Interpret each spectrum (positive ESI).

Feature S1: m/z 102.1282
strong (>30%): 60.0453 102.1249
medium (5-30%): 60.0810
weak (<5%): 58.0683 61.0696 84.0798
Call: Mass differences fit C3H6 to 60.0810. Small ions: 60.0810 C3H10N+. No confident formula. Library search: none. It comes off at 0.1 min.

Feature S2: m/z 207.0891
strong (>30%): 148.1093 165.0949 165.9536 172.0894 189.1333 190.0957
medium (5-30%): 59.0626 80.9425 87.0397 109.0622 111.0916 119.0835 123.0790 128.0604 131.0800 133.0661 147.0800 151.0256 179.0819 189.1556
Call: Mass differences fit C4H8 to 151.0256. Small ions: 111.0916 C6H11N2+. No confident formula. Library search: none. It comes off at 0.1 min.

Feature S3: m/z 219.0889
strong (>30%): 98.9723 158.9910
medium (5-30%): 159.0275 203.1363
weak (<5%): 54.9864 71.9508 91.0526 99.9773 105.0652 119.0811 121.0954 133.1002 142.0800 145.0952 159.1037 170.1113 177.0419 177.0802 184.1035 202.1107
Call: Likely metal adduct ion. This scan alone may not settle the call. Estimated probability 0.54. It comes off at 0.2 min.

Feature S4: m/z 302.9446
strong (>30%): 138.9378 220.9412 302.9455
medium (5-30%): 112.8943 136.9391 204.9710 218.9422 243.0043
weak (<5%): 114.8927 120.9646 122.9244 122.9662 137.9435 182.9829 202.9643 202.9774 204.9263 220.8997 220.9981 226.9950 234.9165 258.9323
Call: Likely inorganic or metal-containing ion. Estimated probability 0.80. It comes off at 0.4 min.

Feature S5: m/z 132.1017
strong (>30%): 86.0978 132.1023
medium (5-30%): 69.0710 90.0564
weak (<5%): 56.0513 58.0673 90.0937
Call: Best ion formula, uncertain: C6H14NO2+. The call may need more than this one scan. It comes off at 0.4 min.

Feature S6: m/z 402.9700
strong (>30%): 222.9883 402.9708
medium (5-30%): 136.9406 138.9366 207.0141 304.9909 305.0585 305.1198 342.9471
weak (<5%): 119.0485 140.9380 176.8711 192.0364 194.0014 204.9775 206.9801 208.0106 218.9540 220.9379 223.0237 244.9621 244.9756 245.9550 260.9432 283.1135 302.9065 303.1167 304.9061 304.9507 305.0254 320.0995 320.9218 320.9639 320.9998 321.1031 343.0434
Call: Mass differences fit C2H4O2 to 342.9471, H3PO4 to 304.9909. No confident formula. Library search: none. It comes off at 0.4 min.

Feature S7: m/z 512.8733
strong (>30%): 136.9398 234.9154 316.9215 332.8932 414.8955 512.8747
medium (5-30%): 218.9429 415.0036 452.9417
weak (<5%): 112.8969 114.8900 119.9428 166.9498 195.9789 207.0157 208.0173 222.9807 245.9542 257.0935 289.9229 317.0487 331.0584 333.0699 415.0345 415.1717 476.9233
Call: Likely inorganic or metal-containing ion. Estimated probability 0.80. It comes off at 0.4 min.

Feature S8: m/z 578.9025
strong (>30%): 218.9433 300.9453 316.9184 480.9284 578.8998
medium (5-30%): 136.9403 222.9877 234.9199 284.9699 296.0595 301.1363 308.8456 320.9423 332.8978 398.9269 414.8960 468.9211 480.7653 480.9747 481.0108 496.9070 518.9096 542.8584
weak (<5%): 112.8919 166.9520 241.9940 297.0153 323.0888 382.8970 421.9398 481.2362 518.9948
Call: Likely inorganic or metal-containing ion. Estimated probability 0.80. It comes off at 0.4 min.

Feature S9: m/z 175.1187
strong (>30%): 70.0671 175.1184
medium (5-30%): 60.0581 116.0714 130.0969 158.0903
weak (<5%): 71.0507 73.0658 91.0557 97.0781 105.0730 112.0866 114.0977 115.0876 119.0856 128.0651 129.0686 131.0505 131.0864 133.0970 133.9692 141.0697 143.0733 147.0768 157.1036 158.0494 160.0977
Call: The ion is C6H15N4O2+. May be an in-source fragment. It comes off at 0.5 min.

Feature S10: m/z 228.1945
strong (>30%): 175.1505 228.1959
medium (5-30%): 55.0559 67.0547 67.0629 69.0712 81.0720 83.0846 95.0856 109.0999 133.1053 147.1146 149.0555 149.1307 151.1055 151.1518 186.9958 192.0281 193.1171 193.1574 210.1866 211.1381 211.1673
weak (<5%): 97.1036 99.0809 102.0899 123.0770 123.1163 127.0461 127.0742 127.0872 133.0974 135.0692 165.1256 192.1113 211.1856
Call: Best ion formula, uncertain: C13H26NO2+. The call may need more than this one scan. It comes off at 0.5 min.

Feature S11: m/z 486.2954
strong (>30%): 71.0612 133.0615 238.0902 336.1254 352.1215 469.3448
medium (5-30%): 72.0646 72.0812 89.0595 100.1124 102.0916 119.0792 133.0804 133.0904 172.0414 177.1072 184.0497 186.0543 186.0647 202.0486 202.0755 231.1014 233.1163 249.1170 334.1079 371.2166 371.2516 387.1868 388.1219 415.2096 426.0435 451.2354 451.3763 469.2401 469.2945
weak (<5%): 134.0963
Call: Small ions: 100.1124 C6H14N+, 89.0595 C4H9O2+, 72.0812 C4H10N+, 71.0612 C3H7N2+. No confident formula. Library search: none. It comes off at 0.6 min.

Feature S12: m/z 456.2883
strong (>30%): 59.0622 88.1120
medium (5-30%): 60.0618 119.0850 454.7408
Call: Small ions: 119.0850 C9H11+, 88.1120 C5H14N+. No confident formula. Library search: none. It comes off at 0.9 min.

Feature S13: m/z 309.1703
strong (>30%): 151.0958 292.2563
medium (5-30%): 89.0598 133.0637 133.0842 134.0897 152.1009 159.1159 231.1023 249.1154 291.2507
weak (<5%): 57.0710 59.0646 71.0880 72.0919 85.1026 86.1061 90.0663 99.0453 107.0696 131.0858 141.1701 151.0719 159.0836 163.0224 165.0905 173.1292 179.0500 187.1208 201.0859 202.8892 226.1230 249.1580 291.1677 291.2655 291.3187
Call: Best ion formula, uncertain: C17H25O5+. The call may need more than this one scan. It comes off at 1.2 min.

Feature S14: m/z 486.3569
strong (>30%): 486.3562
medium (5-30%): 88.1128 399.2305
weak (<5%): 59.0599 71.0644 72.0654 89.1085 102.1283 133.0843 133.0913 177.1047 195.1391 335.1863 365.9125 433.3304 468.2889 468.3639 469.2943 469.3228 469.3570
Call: Small ions: 102.1283 C6H16N+, 88.1128 C5H14N+, 59.0599 C2H7N2+. No confident formula. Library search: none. It comes off at 1.2 min.

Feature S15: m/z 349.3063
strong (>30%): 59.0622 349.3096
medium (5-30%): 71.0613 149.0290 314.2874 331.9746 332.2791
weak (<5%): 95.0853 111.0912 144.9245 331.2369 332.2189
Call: Mass differences fit NH3 to 332.2791. Small ions: 95.0853 C7H11+, 71.0613 C3H7N2+. No confident formula. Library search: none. It comes off at 1.3 min.

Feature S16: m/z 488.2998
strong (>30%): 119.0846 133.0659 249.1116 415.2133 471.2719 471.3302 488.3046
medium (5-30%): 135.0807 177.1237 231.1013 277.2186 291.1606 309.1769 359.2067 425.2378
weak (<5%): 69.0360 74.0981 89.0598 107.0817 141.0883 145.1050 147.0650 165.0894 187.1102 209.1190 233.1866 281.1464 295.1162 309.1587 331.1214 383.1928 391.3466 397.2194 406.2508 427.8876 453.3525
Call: Best ion formula, uncertain: C28H42NO6+. Estimated probability 0.89. It comes off at 1.3 min.
Fragment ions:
- m/z 119.0846 C9H11+
- m/z 133.0659 C9H9O+
- m/z 135.0807 C9H11O+
- m/z 231.1013 C14H15O3+
- m/z 249.1116 C14H17O4+
- m/z 291.1606 C17H23O4+
- m/z 295.1162 C15H19O6+
- m/z 359.2067 C21H29NO4+•
- m/z 415.2133 C24H31O6+
- m/z 471.2719 C28H39O6+
- m/z 488.3046 precursor

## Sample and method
Organism: Homo sapiens
Sample: genotype: PNPLA3 I148M variant overexpression; dose: 200 µM oleate for 24 h; medium: delipidated serum DMEM; strain: HuH-7_Lok; material: HuH-7_Lok liver cell line cells; treatment: BSA-oleate
Project: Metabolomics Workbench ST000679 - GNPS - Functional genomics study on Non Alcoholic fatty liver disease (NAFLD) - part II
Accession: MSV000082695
